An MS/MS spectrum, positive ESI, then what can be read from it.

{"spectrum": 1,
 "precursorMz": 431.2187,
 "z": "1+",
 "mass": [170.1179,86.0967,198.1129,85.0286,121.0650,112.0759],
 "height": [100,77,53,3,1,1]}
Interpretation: Ranked ion formulas (unconfirmed): C23H31N2O6+ 0.89. If right, neutral C23H30N2O6, [M+H]+. If C23H31N2O6+: fragment formulas: 198.1129 C10H16NO3+, 170.1179 C9H16NO2+, 86.0967 C5H12N+. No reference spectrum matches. It comes off at 9.0 min.

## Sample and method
Source given for the study: environmental samples
Mass spectrometer: Q Exactive
Extract: solid-phase extraction (PPL)
Material: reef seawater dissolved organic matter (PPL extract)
Setting: coral reef, Moorea
Data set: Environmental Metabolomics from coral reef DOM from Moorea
